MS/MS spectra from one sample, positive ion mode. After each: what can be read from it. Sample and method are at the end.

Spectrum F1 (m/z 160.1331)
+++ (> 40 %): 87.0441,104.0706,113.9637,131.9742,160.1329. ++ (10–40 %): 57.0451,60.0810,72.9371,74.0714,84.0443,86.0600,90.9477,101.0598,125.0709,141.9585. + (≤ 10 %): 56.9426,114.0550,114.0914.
Composition C8H18NO2+; not identified further. RT 3.6 min.

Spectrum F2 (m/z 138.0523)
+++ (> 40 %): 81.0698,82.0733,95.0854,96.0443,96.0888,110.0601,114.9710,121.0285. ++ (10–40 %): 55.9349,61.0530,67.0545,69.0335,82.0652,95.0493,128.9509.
By mass alone: 96.0443 C5H6NO+, 82.0652 C5H8N+, 69.0335 C4H5O+, 67.0545 C5H7+. No confident formula. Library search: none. RT 3.6 min.

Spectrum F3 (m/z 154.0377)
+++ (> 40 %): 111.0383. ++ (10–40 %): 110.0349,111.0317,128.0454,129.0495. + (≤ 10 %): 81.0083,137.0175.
Neutral losses: HNCO to 111.0317. By mass alone: 110.0349 C4H4N3O+. No confident formula. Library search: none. RT 3.6 min.

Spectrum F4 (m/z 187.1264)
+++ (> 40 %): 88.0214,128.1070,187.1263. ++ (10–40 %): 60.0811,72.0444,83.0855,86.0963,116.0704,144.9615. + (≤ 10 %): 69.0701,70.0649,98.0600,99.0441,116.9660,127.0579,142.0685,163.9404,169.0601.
By mass alone: 86.0963 C5H12N+, 83.0855 C6H11+, 60.0811 C3H10N+. No confident formula. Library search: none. RT 3.6 min.

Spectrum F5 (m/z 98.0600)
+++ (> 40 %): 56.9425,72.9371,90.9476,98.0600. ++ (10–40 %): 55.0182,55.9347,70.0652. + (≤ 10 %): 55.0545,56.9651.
Tentative composition C5H8NO+. A better scan would help confirm this. Some main peaks are unassigned, so the spectrum may be mixed. RT 3.7 min.

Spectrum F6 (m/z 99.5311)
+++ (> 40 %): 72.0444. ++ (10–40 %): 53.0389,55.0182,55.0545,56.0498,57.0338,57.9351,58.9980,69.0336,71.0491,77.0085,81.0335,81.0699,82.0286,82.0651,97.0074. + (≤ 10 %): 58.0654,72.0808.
No confident formula. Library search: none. RT 3.7 min.

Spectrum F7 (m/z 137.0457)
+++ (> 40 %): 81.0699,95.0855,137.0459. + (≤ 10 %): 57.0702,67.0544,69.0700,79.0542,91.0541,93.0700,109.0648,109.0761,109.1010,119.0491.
Ion C5H5N4O+, likely [M+H]+ of C5H4N4O; structure open. RT 3.7 min.

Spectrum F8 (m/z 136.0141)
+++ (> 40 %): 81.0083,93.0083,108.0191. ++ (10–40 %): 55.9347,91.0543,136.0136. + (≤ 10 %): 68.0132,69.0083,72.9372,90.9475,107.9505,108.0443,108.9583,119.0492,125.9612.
Neutral losses: CO to 108.0191, HNCO to 93.0083. By mass alone: 108.0191 C4H2N3O+. No confident formula. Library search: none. RT 3.7 min.

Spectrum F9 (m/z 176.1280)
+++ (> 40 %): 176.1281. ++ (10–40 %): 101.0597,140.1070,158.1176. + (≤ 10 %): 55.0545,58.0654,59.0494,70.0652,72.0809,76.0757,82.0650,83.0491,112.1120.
Tentatively 5-(2-hydroxypropylamino)pentanoic acid, CC(O)CNCCCCC(=O)O (C8H17NO3, [M+H]+). RT 3.7 min.
Ranked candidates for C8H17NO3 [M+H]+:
  65% 5-(2-hydroxypropylamino)pentanoic acid, CC(O)CNCCCCC(=O)O
  35% other
Assigned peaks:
  176.1281: precursor
  158.1176: C8H16NO2+
  140.1070: C8H14NO+
  112.1120: C7H14N+
  101.0597: C5H9O2+
  83.0491: C5H7O+
  76.0757: C3H10NO+
  58.0654: C3H8N+
  55.0545: C4H7+

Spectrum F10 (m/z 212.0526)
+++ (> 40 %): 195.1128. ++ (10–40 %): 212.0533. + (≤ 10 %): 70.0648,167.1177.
Composition C7H11NNaO5+; not identified further. Some main peaks are unassigned, so the spectrum may be mixed. RT 3.7 min.

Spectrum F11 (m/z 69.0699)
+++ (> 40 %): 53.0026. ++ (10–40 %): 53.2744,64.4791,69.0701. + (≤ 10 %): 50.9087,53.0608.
Tentative composition C5H9+. A better scan would help confirm this. RT 3.7 min.

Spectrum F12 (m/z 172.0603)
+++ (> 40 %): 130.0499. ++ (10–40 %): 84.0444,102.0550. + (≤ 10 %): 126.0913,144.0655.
Tentatively N-acetyl-dl-glutamic acid, CC(=O)NC(CCC(=O)O)C(=O)O (C7H11NO5, [M+H-H2O]+). RT 3.8 min.
Ranked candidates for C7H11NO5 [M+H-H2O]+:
  65% N-acetyl-dl-glutamic acid, CC(=O)NC(CCC(=O)O)C(=O)O
  35% other
Assigned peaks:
  130.0499: C5H8NO3+
  102.0550: C4H8NO2+
  84.0444: C4H6NO+

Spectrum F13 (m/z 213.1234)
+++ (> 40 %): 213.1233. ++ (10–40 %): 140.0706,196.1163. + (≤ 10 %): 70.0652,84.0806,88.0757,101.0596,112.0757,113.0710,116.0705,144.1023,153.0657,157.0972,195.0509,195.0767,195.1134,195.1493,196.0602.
Composition C10H17N2O3+; not identified further. Class: Carboxylic acids and derivatives. A better scan would help confirm this. RT 3.8 min.
Assigned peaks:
  213.1233: precursor
  195.1134: C10H15N2O2+
  157.0972: C7H13N2O2+
  153.0657: C7H9N2O2+
  144.1023: C7H14NO2+
  140.0706: C7H10NO2+
  116.0705: C5H10NO2+
  113.0710: C5H9N2O+
  112.0757: C6H10NO+
  101.0596: C5H9O2+
  88.0757: C4H10NO+
  84.0806: C5H10N+
  70.0652: C4H8N+

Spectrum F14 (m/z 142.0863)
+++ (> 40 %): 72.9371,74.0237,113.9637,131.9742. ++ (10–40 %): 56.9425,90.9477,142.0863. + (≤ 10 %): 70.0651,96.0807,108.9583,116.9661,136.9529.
Tentative composition C7H12NO2+. Some main peaks are unassigned, so the spectrum may be mixed. RT 3.8 min.

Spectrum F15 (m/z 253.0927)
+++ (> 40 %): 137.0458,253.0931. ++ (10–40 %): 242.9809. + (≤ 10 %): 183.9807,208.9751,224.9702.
[M+H]+ of C10H12N4O4; a weak lead is Deoxyinosine, O=c1[nH]cnc2c1ncn2C1CC(O)C(CO)O1 or something close to it. RT 3.8 min.
Ranked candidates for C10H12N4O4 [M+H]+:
  10% O=c1[nH]cnc2c1ncn2C1COC(CO)C1O
  4% Deoxyinosine, O=c1[nH]cnc2c1ncn2C1CC(O)C(CO)O1
  86% other
Assigned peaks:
  253.0931: precursor
  137.0458: C5H5N4O+

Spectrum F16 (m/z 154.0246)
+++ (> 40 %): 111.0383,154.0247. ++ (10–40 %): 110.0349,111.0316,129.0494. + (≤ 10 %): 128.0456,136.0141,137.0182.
Tentative composition C5H4N3O3+. The call may need more than this one scan. RT 3.8 min.

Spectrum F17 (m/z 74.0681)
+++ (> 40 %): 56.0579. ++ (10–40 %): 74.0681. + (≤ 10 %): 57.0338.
Composition C4H9O+; not identified further. What was isolated is the M+1 isotope of that ion. RT 3.8 min.

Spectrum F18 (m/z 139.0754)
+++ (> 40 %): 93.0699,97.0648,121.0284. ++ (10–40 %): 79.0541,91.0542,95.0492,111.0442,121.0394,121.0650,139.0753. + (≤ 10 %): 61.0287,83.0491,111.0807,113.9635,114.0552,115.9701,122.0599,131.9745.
Ion C8H11O2+, likely [M+H]+ of C8H10O2; structure open. RT 3.8 min.
Assigned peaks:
  139.0753: precursor
  121.0650: C8H9O+
  111.0807: C7H11O+
  111.0442: C6H7O2+
  97.0648: C6H9O+
  95.0492: C6H7O+
  93.0699: C7H9+
  91.0542: C7H7+
  83.0491: C5H7O+
  79.0541: C6H7+
  61.0287: C2H5O2+

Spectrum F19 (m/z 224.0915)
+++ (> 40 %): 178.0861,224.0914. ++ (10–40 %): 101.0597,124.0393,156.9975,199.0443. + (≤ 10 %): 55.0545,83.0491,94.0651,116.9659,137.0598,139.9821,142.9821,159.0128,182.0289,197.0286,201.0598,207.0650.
Ion C11H14NO4+, likely [M]+ of C11H14NO4; structure open. RT 3.8 min.
Ranked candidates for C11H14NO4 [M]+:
  20% O=C(O)CCCC[n+]1cccc(C(=O)O)c1 (in silico)
  80% other
Assigned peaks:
  224.0914: precursor
  178.0861: C10H12NO2+
  137.0598: C8H9O2+
  124.0393: C6H6NO2+
  101.0597: C5H9O2+
  94.0651: C6H8N+
  83.0491: C5H7O+
  55.0545: C4H7+

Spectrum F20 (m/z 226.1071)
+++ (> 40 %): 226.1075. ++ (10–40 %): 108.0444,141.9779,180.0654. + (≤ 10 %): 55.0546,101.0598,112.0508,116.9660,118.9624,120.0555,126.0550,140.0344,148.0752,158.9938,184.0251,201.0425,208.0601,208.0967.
Tentative composition C11H16NO4+. RT 3.9 min.
Assigned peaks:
  226.1075: precursor
  208.0967: C11H14NO3+
  180.0654: C9H10NO3+
  148.0752: C9H10NO+
  140.0344: C6H6NO3+
  126.0550: C6H8NO2+
  108.0444: C6H6NO+
  101.0598: C5H9O2+
  55.0546: C4H7+

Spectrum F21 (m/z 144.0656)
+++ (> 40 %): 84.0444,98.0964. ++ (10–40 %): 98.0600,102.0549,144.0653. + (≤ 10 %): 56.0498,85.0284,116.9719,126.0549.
Composition C6H10NO3+; not identified further. RT 3.9 min.
Assigned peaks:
  144.0653: precursor
  126.0549: C6H8NO2+
  102.0549: C4H8NO2+
  98.0600: C5H8NO+
  85.0284: C4H5O2+
  84.0444: C4H6NO+
  56.0498: C3H6N+

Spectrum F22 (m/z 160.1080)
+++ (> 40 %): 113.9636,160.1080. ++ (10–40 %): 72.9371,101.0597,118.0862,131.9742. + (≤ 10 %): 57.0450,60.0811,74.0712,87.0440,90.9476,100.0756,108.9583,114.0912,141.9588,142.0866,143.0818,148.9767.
Ion C6H14N3O2+, likely [M+H]+ of C6H13N3O2; structure open. RT 3.9 min.

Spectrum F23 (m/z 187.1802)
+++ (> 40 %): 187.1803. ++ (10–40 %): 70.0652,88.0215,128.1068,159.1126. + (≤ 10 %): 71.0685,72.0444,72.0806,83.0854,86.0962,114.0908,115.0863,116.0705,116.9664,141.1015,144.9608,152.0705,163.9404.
Composition C10H23N2O+; not identified further. RT 3.9 min.

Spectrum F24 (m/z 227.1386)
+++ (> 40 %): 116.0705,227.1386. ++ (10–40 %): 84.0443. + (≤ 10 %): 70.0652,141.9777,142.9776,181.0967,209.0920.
Ion C11H19N2O3+, likely [M+H]+ of C11H18N2O3; structure open. Class: Carboxylic acids and derivatives. RT 3.9 min.
Assigned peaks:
  227.1386: precursor
  181.0967: C9H13N2O2+
  116.0705: C5H10NO2+
  84.0443: C4H6NO+
  70.0652: C4H8N+

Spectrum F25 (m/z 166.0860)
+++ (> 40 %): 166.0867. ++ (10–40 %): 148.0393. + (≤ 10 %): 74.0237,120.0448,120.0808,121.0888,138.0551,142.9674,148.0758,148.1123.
Ion C9H12NO2+, likely [M+H]+ of C9H11NO2; structure open. RT 3.9 min.

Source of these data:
Species: Homo sapiens
Treatment: vegan diet
Material: stool
Method: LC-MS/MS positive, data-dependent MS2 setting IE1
Extract: lyophilized
Study: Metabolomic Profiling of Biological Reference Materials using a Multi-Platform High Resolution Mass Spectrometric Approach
